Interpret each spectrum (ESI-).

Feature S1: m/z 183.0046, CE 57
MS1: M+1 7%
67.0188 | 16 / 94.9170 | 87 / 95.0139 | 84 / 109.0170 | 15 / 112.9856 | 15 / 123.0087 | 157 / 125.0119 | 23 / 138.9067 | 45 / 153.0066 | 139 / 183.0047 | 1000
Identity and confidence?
The ion is C6H3N2O5-. Eluted at 1.1 min.

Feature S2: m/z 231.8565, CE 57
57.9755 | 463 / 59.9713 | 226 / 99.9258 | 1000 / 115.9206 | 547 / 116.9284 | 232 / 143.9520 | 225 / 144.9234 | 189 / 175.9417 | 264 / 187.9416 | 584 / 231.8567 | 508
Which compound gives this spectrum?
Reads as inorganic or metal-containing ion. The spectrum may be mixed. Eluted at 1.1 min.

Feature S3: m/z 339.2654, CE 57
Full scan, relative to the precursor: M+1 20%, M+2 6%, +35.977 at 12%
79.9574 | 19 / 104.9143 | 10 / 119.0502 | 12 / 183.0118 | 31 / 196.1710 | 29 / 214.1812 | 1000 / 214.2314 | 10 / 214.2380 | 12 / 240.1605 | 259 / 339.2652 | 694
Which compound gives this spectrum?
[M-H]- of C19H36N2O3; probably CUDA (internal standard), O=C(O)CCCCCCCCCCCNC(=O)NC1CCCCC1 or a near isomer. Eluted at 1.1 min.
Candidates for C19H36N2O3 [M-H]-, with the chance of each: CUDA (internal standard), O=C(O)CCCCCCCCCCCNC(=O)NC1CCCCC1 0.75; something else 0.25
Assigned peaks: 214.1812 C12H24NO2-; 240.1605 C13H22NO3- loss of C6H13N; 339.2652 C19H35N2O3- (precursor)

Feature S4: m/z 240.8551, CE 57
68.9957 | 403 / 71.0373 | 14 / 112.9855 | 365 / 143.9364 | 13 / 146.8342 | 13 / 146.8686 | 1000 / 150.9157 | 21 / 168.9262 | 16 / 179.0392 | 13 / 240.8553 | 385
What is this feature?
Reads as inorganic or metal-containing ion. Eluted at 1.3 min.

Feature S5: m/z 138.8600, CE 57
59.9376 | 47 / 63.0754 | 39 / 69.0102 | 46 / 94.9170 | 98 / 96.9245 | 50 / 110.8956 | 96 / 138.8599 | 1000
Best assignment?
Reads as inorganic or metal-containing ion. Eluted at 1.5 min.

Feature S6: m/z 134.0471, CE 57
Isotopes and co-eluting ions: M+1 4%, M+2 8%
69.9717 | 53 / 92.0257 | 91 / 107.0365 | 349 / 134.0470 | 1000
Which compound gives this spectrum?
[M-H]- of C5H5N5; best candidate, uncertain: Adenine, Nc1nc[nH]c2ncnc1-2. Eluted at 1.5 min.
Candidates for C5H5N5 [M-H]-, with the chance of each: Adenine, Nc1nc[nH]c2ncnc1-2 0.58; 1H-Pyrazolo[3,4-d]pyrimidin-4-amine, Nc1ncnc2[nH]ncc12 0.12; something else 0.30
Assigned peaks: 92.0257 C4H2N3- loss of CH2N2; 107.0365 C4H3N4- loss of HCN; 134.0470 C5H4N5- (precursor)

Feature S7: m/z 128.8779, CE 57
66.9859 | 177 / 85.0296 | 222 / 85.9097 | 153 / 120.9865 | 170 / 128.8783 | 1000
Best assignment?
Reads as inorganic or metal-containing ion. The spectrum may be mixed. Eluted at 1.5 min.

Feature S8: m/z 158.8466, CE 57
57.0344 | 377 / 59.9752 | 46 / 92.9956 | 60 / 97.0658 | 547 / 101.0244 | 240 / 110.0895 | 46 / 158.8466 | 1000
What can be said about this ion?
Unassigned. The spectrum may be mixed. Eluted at 1.5 min.

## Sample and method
Sample origin: Homo sapiens; Rickettsia parkeri
Instrument: Thermo Q Exactive HF hybrid Orbitrap
Treatment: Rickettsia parkeri infection
Time: 4 days
Strain: A549
Material: A549 cells
This injection: genotype: Rickettsia parkeri & human
Title: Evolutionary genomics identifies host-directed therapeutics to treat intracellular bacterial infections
